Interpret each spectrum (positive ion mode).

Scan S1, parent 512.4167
strong (>30%): 133.0868 177.1122 495.3865 [C26H55O8+ (loss of NH3)]
medium (5-30%): 117.0951 134.0909 169.1962 [C12H25+] 178.1151 195.1226 [C8H19O5+] 213.2199 [C14H29O+] 221.1369 [C10H21O5+] 239.1493 [C10H23O6+] 257.2480 [C16H33O2+] 258.2498 265.1645 [C12H25O6+] 283.1757 [C12H27O7+] 301.2730 309.1848 327.1991 [C14H31O8+] 328.2050 496.3875 [C25H54NO8+ (loss of CH4)]
weak (<5%): 113.1310 135.0983 170.1998 214.2232 451.3595
Call: [M+NH4]+ of C26H54O8; a weak lead is Dodecylheptaglycol, CCCCCCCCCCCCOCCOCCOCCOCCOCCOCCOCCO or something close to it. Class: Organooxygen compounds. Retention 525 s.
Chance of each structure for C26H54O8 [M+NH4]+: Dodecylheptaglycol, CCCCCCCCCCCCOCCOCCOCCOCCOCCOCCOCCO, p=0.64; other, p=0.36

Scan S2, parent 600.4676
strong (>30%): 133.0858 177.1128 221.1384 [C10H21O5+] 583.4407 [C30H63O10+ (loss of NH3)] 600.4669 [precursor]
medium (5-30%): 113.1334 [C8H17+] 117.0916 [C6H13O2+] 127.1487 [C9H19+] 131.0716 [C6H11O3+] 134.0907 169.1962 [C12H25+] 175.0972 [C8H15O4+] 178.1157 213.2201 [C14H29O+] 222.1375 257.2459 [C16H33O2+] 258.2477 265.1651 [C12H25O6+] 283.1737 [C12H27O7+] 301.2719 [C18H37O3+] 302.2794 327.1982 371.2260 [C16H35O9+] 389.3298 415.2508 [C18H39O10+] 584.4377 [C29H62NO10+ (loss of CH4)] 597.3993 598.4128
Call: [M+NH4]+ of C30H62O10; a weak lead is Polidocanol, CCCCCCCCCCCCOCCOCCOCCOCCOCCOCCOCCOCCOCCO or something close to it. Class: Organooxygen compounds. Retention 521 s.
Chance of each structure for C30H62O10 [M+NH4]+: Polidocanol, CCCCCCCCCCCCOCCOCCOCCOCCOCCOCCOCCOCCOCCO, p=0.58; other, p=0.42

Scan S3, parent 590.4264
strong (>30%): 133.0865 165.0909 [C10H13O2+] 177.1133 247.2062 [C17H27O+] 291.2308 [C19H31O2+]
medium (5-30%): 121.0649 [C8H9O+] 131.0685 [C6H11O3+] 135.0823 147.0809 [C10H11O+] 163.1106 [C11H15O+] 167.1062 [C10H15O2+] 191.1087 [C12H15O2+] 209.1169 [C12H17O3+] 211.1323 [C12H19O3+] 221.1400 248.2080 249.2145 253.1418 [C14H21O4+] 273.2196 [C19H29O+] 292.2354 293.2387 335.2573 336.2593 359.2111 447.2595 [C22H39O9+] 573.3975 [C31H57O9+ (loss of NH3)] 574.4018 590.4227 [precursor]
Call: [M+NH4]+ of C31H56O9; a weak lead is CCCCCCCCCc1ccc(OCCOCCOCCOCCOCCOCCOCCOCCO)cc1 or something close to it. Class: Benzene and substituted derivatives. Retention 510 s.
Chance of each structure for C31H56O9 [M+NH4]+: CCCCCCC(C)(C)c1ccc(OCCOCCOCCOCCOCCOCCOCCOCCO)cc1, p=0.19; CCCCCCCCCc1ccc(OCCOCCOCCOCCOCCOCCOCCOCCO)cc1, p=0.19; other, p=0.62

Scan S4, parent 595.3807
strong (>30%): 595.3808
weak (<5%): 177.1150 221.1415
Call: Best ion formula, uncertain: C33H55O9+. A better scan would help confirm this. Retention 505 s.

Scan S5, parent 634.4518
strong (>30%): 133.0868 165.0907 [C10H13O2+] 177.1118 247.2049 [C17H27O+] 291.2307 [C19H31O2+]
medium (5-30%): 121.0662 [C8H9O+] 147.0816 [C10H11O+] 148.0812 149.0965 [C10H13O+] 163.1141 166.0981 167.1057 [C10H15O2+] 178.1145 191.1098 193.1231 [C12H17O2+] 209.1181 [C12H17O3+] 221.1393 [C10H21O5+] 248.2074 265.1644 [C12H25O6+] 273.2205 [C19H29O+] 292.2361 297.1699 [C16H25O5+] 317.2499 [C21H33O2+] 335.2532 491.2834 [C24H43O10+] 617.4230 [C33H61O10+ (loss of NH3)] 618.4333 634.4494 [precursor]
Call: Tentatively Nonoxynol-9, CCCCCCCCCc1ccc(OCCOCCOCCOCCOCCOCCOCCOCCOCCO)cc1 (C33H60O10, [M+NH4]+). Class: Phenol ethers. Retention 509 s.
Chance of each structure for C33H60O10 [M+NH4]+: Nonoxynol-9, CCCCCCCCCc1ccc(OCCOCCOCCOCCOCCOCCOCCOCCOCCO)cc1, p=0.53; CCC(C)CCC(CC)c1ccc(OCCOCCOCCOCCOCCOCCOCCOCCOCCO)cc1, p=0.07; CCC(C)CC(C)(CC)c1ccc(OCCOCCOCCOCCOCCOCCOCCOCCOCCO)cc1, p=0.06; CCCCCCC(C)(C)c1ccc(OCCOCCOCCOCCOCCOCCOCCOCCOCCO)cc1, p=0.05; other, p=0.29

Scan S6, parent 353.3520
strong (>30%): 353.3521 [precursor]
medium (5-30%): 324.3239 [C21H42NO+ (loss of CH3N)] 325.3287
weak (<5%): 309.3271 [C20H41N2+ (loss of C2H4O)] 310.3297 338.3370
Call: Best ion formula, uncertain: C22H45N2O+. A better scan would help confirm this. Retention 515 s.

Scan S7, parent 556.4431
strong (>30%): 133.0869 177.1120 371.2252 [C16H35O9+]
medium (5-30%): 111.1169 [C8H15+] 117.0907 [C6H13O2+] 134.0907 161.1174 [C8H17O3+] 169.1939 [C12H25+] 175.0961 [C8H15O4+] 178.1133 213.2197 [C14H29O+] 221.1387 [C10H21O5+] 257.2476 [C16H33O2+] 283.1742 [C12H27O7+] 301.2721 [C18H37O3+] 302.2776 407.3378 [C22H47O6+] 539.4116 [C28H59O9+ (loss of NH3)] 540.4175 556.4374 [precursor]
weak (<5%): 97.0994 127.1461 179.1234 239.1482 [C10H23O6+] 240.1539 265.1633 [C12H25O6+] 327.2024 [C14H31O8+] 363.3136 [C20H43O5+]
Call: [M+NH4]+ of C28H58O9; a weak lead is Octaethylene glycol monododecyl ether, CCCCCCCCCCCCOCCOCCOCCOCCOCCOCCOCCOCCO or something close to it. Class: Organooxygen compounds. Retention 524 s.
Chance of each structure for C28H58O9 [M+NH4]+: Octaethylene glycol monododecyl ether, CCCCCCCCCCCCOCCOCCOCCOCCOCCOCCOCCOCCO, p=0.60; other, p=0.40

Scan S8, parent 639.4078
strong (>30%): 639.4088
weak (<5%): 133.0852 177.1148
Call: [M+Na]+ of C33H60O10; probably Nonoxynol-9, CCCCCCCCCc1ccc(OCCOCCOCCOCCOCCOCCOCCOCCOCCO)cc1 or a near isomer. A better scan would help confirm this. Retention 505 s.
Chance of each structure for C33H60O10 [M+Na]+: Nonoxynol-9, CCCCCCCCCc1ccc(OCCOCCOCCOCCOCCOCCOCCOCCOCCO)cc1, p=0.35; other, p=0.65

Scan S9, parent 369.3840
strong (>30%): 324.3259 [C21H42NO+ (loss of C2H7N)]
medium (5-30%): 325.3286 369.3842 [precursor]
weak (<5%): 326.3310
Call: [M+H]+ of C23H48N2O; probably Stearamidopropyl dimethylamine, CCCCCCCCCCCCCCCCCC(=O)NCCCN(C)C or a near isomer. Class: Fatty Acyls. Retention 519 s.
Chance of each structure for C23H48N2O [M+H]+: Stearamidopropyl dimethylamine, CCCCCCCCCCCCCCCCCC(=O)NCCCN(C)C, p=0.80; other, p=0.20

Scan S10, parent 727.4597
strong (>30%): 727.4594 [precursor]
weak (<5%): 287.1486 641.3575 [C31H54NaO12+ (loss of C6H14)]
Call: [M+Na]+ of C37H68O12; a weak lead is CCCCCCCCCc1ccc(OCCOCCOCCOCCOCCOCCOCCOCCOCCOCCOCCO)cc1 or something close to it. This ion alone may not settle the call. Retention 506 s.

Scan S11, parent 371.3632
strong (>30%): 283.2632 [C18H35O2+ (loss of C4H12N2)] 310.3103 [C20H40NO+ (loss of C2H7NO)]
medium (5-30%): 284.2674 311.3144 354.3358 [C22H44NO2+ (loss of NH3)]
weak (<5%): 312.3171 371.3600 [precursor]
Call: Ion C22H47N2O2+, likely [M+H]+ of C22H46N2O2; structure open. Retention 501 s.
Chance of each structure for C22H46N2O2 [M+H]+: N-[2-(2-hydroxyethylamino)ethyl]octadecanamide, CCCCCCCCCCCCCCCCCC(=O)NCCNCCO, p=0.30; N-(2-aminoethyl)-N-(2-hydroxyethyl)octadecanamide, CCCCCCCCCCCCCCCCCC(=O)N(CCN)CCO, p=0.03; other, p=0.67

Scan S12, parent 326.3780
strong (>30%): 186.2233 [C12H28N+] 326.3781 [precursor]
medium (5-30%): 187.2262
Call: Didecyl-dimethylammonium, CCCCCCCCCC[N+](C)(C)CCCCCCCCCC or a close isomer (C22H48N, [M]+). Class: Organonitrogen compounds. Retention 532 s.
Chance of each structure for C22H48N [M]+: Didecyl-dimethylammonium, CCCCCCCCCC[N+](C)(C)CCCCCCCCCC, p=0.96; other, p=0.04

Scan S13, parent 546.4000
strong (>30%): 121.0655 [C8H9O+] 133.0867 147.0816 [C10H11O+] 165.0905 [C10H13O2+] 177.1132 247.2054 [C17H27O+] 291.2331 [C19H31O2+] 403.2299 [C20H35O8+]
medium (5-30%): 134.0888 135.0812 [C9H11O+] 148.0855 149.0985 163.1156 166.0938 178.1188 191.1066 [C12H15O2+] 207.1366 [C13H19O2+] 209.1177 [C12H17O3+] 210.1245 211.1273 248.2099 253.1468 292.2358 317.2484 335.2544 404.2301 [C19H34NO8+] 529.3732 [C29H53O8+ (loss of NH3)] 530.3737 [C28H52NO8+ (loss of CH4)]
Call: [M+NH4]+ of C29H52O8; a weak lead is CCCCCCCCCc1ccc(OCCOCCOCCOCCOCCOCCOCCO)cc1 or something close to it. Retention 512 s.
Chance of each structure for C29H52O8 [M+NH4]+: CCCCCCCCCc1ccc(OCCOCCOCCOCCOCCOCCOCCO)cc1, p=0.21; CCCCCCC(C)(C)c1ccc(OCCOCCOCCOCCOCCOCCOCCO)cc1, p=0.17; other, p=0.62

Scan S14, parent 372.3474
strong (>30%): 283.2631 [C18H35O2+ (loss of C4H11NO)]
medium (5-30%): 284.2650 310.3098 [C20H40NO+ (loss of C2H6O2)] 311.3143 372.3467 [precursor]
weak (<5%): 285.2679 354.3377
Call: Ion C22H46NO3+, likely [M+H]+ of C22H45NO3; structure open. Retention 504 s.
Chance of each structure for C22H46NO3 [M]+: 2-hexadecanoyloxyethyl-(2-hydroxyethyl)-dimethylazanium, CCCCCCCCCCCCCCCC(=O)OCC[N+](C)(C)CCO, p=0.11; other, p=0.89

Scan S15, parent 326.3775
strong (>30%): 186.2209 [C12H28N+] 326.3778 [precursor]
weak (<5%): 184.2045 [C12H26N+] 187.2219 282.2797
Call: [M]+ of C22H48N; probably Didecyl-dimethylammonium, CCCCCCCCCC[N+](C)(C)CCCCCCCCCC or a near isomer. Class: Organonitrogen compounds. Retention 530 s.
Chance of each structure for C22H48N [M]+: Didecyl-dimethylammonium, CCCCCCCCCC[N+](C)(C)CCCCCCCCCC, p=0.44; other, p=0.56

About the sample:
Source given for the study: Homo sapiens
Instrument: maXis
Preparation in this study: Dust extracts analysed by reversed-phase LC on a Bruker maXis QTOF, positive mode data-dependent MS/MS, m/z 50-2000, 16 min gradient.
Material: child mattress dust
Health: no asthma
Title: Mattress Dust
